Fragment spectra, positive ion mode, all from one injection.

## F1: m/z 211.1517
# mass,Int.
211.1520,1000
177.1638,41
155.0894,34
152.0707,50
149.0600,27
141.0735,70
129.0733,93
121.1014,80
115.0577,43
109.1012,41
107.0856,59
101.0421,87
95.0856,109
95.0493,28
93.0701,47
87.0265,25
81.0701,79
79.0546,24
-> Losses from the precursor: H2S to 177.1638, C4H8 to 155.0894. Low-mass fragments fit 121.1014 C9H13+, 109.1012 C8H13+, 107.0856 C8H11+, 95.0856 C7H11+, 93.0701 C7H9+, 81.0701 C6H9+, 79.0546 C6H7+. Formula: undetermined. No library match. RT 46 s.

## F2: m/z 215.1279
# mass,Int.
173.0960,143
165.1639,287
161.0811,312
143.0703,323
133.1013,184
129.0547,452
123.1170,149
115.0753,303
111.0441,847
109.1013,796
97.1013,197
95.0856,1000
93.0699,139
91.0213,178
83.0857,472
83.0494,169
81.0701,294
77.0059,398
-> C11H19O4+; most likely C11H18O4 as [M+H]+. No structure assigned. RT 486 s.
Peak formulas, by exact mass: m/z 161.0811 C7H13O4+ (loss of C4H6) | m/z 143.0703 C7H11O3+ (loss of C4H8O) | m/z 133.1013 C10H13+ (loss of CH6O4) | m/z 129.0547 C6H9O3+ (loss of C5H10O) | m/z 123.1170 C9H15+ (loss of C2H4O4) | m/z 115.0753 C6H11O2+ | m/z 111.0441 C6H7O2+ | m/z 109.1013 C8H13+ | m/z 97.1013 C7H13+ | m/z 95.0856 C7H11+ | m/z 93.0699 C7H9+ | m/z 83.0857 C6H11+ | m/z 83.0494 C5H7O+ | m/z 81.0701 C6H9+

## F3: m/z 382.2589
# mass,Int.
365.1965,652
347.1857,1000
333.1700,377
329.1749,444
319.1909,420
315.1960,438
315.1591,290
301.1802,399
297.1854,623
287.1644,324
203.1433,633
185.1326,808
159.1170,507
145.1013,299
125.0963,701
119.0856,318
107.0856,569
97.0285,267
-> C21H36NO5+; most likely C21H32O5 as [M+NH4]+. No structure assigned. RT 511 s.
Peak formulas, by exact mass: m/z 319.1909 C19H27O4+ (loss of C2H9NO) | m/z 315.1960 C20H27O3+ (loss of CH9NO2) | m/z 301.1802 C19H25O3+ (loss of C2H11NO2) | m/z 297.1854 C20H25O2+ (loss of CH11NO3) | m/z 287.1644 C18H23O3+ (loss of C3H13NO2) | m/z 203.1433 C14H19O+ | m/z 185.1326 C14H17+ | m/z 159.1170 C12H15+ | m/z 145.1013 C11H13+ | m/z 125.0963 C8H13O+ | m/z 119.0856 C9H11+ | m/z 107.0856 C8H11+ | m/z 97.0285 C5H5O2+

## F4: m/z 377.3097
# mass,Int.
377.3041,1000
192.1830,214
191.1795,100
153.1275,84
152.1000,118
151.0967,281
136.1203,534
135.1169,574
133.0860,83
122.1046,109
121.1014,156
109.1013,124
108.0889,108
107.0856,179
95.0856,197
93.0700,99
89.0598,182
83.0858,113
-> C20H42NO5+; most likely C20H38O5 as [M+NH4]+. No structure assigned. What was isolated is the M+1 isotope of that ion. RT 590 s.

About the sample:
Source given for the study: environmental samples
Acquired on: Q Exactive
Study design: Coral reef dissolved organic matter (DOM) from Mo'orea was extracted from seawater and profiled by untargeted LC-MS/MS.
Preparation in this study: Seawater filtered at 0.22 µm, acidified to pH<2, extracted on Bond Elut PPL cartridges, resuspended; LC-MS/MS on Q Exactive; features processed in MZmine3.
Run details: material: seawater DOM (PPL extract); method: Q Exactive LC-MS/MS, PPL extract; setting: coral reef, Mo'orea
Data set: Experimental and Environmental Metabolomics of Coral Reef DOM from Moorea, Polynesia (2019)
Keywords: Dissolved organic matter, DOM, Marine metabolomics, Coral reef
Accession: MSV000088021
